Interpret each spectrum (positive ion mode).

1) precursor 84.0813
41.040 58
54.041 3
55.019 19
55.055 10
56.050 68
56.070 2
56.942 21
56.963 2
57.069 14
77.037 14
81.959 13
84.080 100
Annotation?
Mass differences fit C2H4 to 56.050. By mass alone: 56.050 C3H6N+.

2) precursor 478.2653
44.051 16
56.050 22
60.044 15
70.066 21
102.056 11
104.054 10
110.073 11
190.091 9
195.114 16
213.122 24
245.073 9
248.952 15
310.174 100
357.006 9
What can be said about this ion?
By mass alone: 60.044 C2H6NO+.

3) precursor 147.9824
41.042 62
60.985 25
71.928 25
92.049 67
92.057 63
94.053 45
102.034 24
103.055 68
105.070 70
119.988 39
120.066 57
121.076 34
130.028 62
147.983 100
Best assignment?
Mass differences fit CO to 119.988.

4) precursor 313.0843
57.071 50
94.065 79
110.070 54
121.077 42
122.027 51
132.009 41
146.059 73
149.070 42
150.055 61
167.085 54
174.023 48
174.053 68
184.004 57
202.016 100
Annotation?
By mass alone: 94.065 C6H8N+.

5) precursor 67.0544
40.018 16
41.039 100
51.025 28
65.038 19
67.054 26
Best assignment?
Ion formula probably C5H7+.

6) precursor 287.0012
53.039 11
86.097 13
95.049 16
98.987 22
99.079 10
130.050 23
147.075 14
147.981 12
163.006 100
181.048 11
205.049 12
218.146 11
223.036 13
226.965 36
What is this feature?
By mass alone: 53.039 C4H5+.

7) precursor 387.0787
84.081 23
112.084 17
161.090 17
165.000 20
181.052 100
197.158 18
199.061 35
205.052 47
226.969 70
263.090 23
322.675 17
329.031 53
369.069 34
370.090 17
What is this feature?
By mass alone: 84.081 C5H10N+. Commonly read as 84.081 (lysine or pipecolate immonium), though other structures fit.

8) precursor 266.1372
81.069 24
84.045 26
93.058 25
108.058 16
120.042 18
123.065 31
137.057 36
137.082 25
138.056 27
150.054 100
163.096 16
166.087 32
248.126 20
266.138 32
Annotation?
Mass differences fit H2O to 248.126. By mass alone: 137.082 C6H9N4+, 123.065 C4H11O4+, 84.045 C4H6NO+. Commonly read as 84.045 (glutamate or glutamine fragment), though other structures fit.

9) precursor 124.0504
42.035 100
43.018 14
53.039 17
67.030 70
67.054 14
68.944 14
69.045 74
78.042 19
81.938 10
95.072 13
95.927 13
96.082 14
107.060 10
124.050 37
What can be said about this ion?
Likely formula C5H5N3O ([M+H]+, ion C5H6N3O+).

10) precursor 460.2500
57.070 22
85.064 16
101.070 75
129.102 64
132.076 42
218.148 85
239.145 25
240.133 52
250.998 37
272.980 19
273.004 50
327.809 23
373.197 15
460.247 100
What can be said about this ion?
By mass alone: 129.102 C6H13N2O+, 85.064 C5H9O+, 57.070 C4H9+.

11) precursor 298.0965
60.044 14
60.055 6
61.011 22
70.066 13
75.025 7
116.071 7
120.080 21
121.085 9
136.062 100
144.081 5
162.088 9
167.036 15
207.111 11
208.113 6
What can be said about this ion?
[M+H]+ of C11H15N5O3S, probably 5'-methylthioadenosine, CSCC1OC(n2cnc3c(N)ncnc32)C(O)C1O.
Possible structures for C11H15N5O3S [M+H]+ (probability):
77% 5'-methylthioadenosine, CSCC1OC(n2cnc3c(N)ncnc32)C(O)C1O
23% not listed

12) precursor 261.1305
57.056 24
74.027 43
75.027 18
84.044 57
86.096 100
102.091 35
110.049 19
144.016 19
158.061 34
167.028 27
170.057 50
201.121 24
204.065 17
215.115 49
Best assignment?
By mass alone: 102.091 C5H12NO+, 84.044 C4H6NO+. Commonly read as 84.044 (glutamate or glutamine fragment), though other structures fit.

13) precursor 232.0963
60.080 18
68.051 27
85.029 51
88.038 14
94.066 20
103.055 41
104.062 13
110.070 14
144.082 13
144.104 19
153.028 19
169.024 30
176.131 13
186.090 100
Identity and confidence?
Mass differences fit CH2O2 to 186.090, C5H7NO3 to 103.055.

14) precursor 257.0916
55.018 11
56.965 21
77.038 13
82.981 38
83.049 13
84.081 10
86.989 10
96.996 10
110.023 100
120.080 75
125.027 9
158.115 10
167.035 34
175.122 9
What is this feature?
By mass alone: 120.080 C8H10N+, 83.049 C5H7O+, 77.038 C6H5+. Commonly read as 120.080 (phenylalanine immonium), though other structures fit.

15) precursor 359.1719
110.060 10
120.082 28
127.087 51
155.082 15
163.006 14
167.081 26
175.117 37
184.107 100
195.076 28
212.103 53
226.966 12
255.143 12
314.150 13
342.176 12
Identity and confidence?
Mass differences fit CH3NO to 314.150. By mass alone: 167.081 C8H11N2O2+, 155.082 C7H11N2O2+, 127.087 C6H11N2O+.

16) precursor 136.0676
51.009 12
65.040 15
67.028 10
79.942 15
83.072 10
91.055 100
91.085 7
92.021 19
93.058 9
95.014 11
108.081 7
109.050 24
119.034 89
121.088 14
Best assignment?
No confident match or formula.

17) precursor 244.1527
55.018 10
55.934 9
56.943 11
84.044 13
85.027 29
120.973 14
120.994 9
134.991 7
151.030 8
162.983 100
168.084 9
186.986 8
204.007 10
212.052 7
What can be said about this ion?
By mass alone: 55.018 C3H3O+.

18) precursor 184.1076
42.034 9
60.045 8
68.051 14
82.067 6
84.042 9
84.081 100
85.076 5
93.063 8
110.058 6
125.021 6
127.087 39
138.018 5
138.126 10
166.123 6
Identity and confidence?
By mass alone: 127.087 C6H11N2O+, 84.081 C5H10N+, 42.034 C2H4N+. Commonly read as 84.081 (lysine or pipecolate immonium), though other structures fit.

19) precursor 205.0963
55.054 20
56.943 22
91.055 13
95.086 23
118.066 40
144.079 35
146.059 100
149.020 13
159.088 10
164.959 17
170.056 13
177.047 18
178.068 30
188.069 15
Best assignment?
Ion formula probably C11H13N2O2+. This spectrum alone may not be enough to confirm it.
Possible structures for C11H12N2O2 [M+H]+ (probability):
27% Tryptophan, NC(Cc1c[nH]c2ccccc12)C(=O)O
73% not listed

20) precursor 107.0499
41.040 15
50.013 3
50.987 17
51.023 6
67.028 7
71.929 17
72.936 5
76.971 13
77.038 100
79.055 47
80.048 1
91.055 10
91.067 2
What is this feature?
Mass differences fit CO to 79.055, CH2O to 77.038, C4H8 to 50.987. By mass alone: 77.038 C6H5+, 51.023 C4H3+.

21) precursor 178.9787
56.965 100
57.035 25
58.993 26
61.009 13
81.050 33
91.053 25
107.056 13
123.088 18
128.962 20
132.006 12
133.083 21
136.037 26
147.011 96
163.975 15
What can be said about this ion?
Unassigned.

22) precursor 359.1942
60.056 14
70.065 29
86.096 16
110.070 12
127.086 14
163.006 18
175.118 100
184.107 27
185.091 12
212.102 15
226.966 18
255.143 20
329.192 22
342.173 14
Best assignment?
By mass alone: 127.086 C6H11N2O+, 86.096 C5H12N+, 70.065 C4H8N+. Commonly read as 86.096 (leucine or isoleucine immonium), 70.065 (proline immonium), though other structures fit.

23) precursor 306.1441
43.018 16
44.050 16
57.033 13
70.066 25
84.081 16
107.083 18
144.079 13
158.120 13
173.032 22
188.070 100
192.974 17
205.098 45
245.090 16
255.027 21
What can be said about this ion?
By mass alone: 84.081 C5H10N+, 57.033 C3H5O+, 43.018 C2H3O+. Commonly read as 84.081 (lysine or pipecolate immonium), though other structures fit.

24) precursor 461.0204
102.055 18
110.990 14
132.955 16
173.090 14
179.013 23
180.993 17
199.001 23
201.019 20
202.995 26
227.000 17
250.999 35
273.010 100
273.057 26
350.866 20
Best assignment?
By mass alone: 102.055 C4H8NO2+.

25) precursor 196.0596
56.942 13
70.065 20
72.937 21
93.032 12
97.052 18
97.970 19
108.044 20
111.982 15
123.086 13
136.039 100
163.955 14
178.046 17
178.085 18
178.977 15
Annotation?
Mass differences fit C2H4O2 to 136.039. By mass alone: 136.039 C7H6NO2+, 70.065 C4H8N+. Commonly read as 70.065 (proline immonium), though other structures fit.

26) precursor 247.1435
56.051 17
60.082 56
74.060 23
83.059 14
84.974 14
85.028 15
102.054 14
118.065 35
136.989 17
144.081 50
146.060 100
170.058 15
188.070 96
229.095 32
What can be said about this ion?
Tentatively Hypaphorine, C[N+](C)(C)C(Cc1c[nH]c2ccccc12)C(=O)O (C14H19N2O2, [M]+).
Possible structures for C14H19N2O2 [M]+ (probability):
57% Hypaphorine, C[N+](C)(C)C(Cc1c[nH]c2ccccc12)C(=O)O
43% not listed

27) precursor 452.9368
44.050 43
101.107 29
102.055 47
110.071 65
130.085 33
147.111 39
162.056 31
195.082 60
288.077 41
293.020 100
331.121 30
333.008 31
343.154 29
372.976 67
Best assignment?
By mass alone: 110.071 C5H8N3+, 102.055 C4H8NO2+, 101.107 C5H13N2+. Commonly read as 110.071 (histidine immonium), though other structures fit.

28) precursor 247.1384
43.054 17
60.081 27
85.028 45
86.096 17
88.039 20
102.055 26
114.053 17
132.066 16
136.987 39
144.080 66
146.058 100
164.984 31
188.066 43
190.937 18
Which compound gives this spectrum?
By mass alone: 102.055 C4H8NO2+, 88.039 C3H6NO2+, 86.096 C5H12N+. Commonly read as 86.096 (leucine or isoleucine immonium), though other structures fit.

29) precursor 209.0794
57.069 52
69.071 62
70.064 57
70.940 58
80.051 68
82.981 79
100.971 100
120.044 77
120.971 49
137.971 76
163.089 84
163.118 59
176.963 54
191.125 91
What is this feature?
Unknown.

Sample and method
Organism or sample type: Homo sapiens
Acquired on: 6545 Q-TOF LC/MS
Title: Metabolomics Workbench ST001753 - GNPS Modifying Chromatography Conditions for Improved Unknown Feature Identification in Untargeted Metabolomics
